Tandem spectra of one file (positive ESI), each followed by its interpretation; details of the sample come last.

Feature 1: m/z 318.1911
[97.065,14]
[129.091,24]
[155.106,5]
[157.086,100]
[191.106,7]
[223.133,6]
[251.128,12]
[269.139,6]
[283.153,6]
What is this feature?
Best ion formula, uncertain: C15H28NO6+. Confidence 0.80. Eluted at 7.9 min.
Assigned peaks: 283.153 C15H23O5+ (H2O + NH3 lost); 269.139 C14H21O5+ (CH7NO lost); 251.128 C14H19O4+ (CH9NO2 lost); 223.133 C13H19O3+ (C2H9NO3 lost); 191.106 C12H15O2+ (C3H13NO4 lost); 157.086 C8H13O3+ (C7H15NO3 lost); 155.106 C9H15O2+ (C6H13NO4 lost); 129.091 C7H13O2+ (C8H15NO4 lost); 97.065 C6H9O+

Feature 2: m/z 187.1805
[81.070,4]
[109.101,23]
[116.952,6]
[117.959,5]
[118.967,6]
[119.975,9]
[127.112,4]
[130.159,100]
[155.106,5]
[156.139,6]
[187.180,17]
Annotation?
Best ion formula, uncertain: C10H23N2O+. The call may need more than this one scan. Confidence 0.84. Eluted at 7.9 min.
Ranked candidates for C10H22N2O [M+H]+: 1,1-dibutyl-3-methylurea, CCCCN(CCCC)C(=O)NC (0.23); other (0.77)
Assigned peaks: 187.180 precursor; 156.139 C9H18NO+ (CH5N lost); 130.159 C8H20N+ (C2H3NO lost); 127.112 C8H15O+ (C2H8N2 lost); 109.101 C8H13+ (C2H10N2O lost); 81.070 C6H9+ (C4H14N2O lost)

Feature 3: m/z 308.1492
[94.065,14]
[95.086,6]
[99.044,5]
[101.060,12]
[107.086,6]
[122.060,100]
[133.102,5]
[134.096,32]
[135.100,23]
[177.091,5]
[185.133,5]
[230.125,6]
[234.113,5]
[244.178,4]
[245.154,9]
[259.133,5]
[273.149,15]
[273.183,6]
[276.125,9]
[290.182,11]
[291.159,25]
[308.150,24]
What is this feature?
C16H22NO5+; most likely C16H21NO5 as [M+H]+. No structure assigned. Confidence 0.77. Eluted at 8.0 min.
Assigned peaks: 308.150 precursor; 234.113 C13H16NO3+ (C3H6O2 lost); 185.133 C14H17+ (C2H5NO5 lost); 177.091 C11H13O2+ (C5H9NO3 lost); 134.096 C9H12N+ (C7H10O5 lost); 133.102 C10H13+ (C6H9NO5 lost); 122.060 C7H8NO+ (C9H14O4 lost); 107.086 C8H11+; 101.060 C5H9O2+; 99.044 C5H7O2+; 95.086 C7H11+; 94.065 C6H8N+

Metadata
Source given for the study: Ocean Environmental Samples
Mass spectrometer: Q Exactive
Study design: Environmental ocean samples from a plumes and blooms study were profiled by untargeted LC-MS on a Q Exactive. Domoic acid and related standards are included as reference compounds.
Method: Q Exactive LC-MS
Data set: 220420 PlumesBlooms EnvMetabOrbi
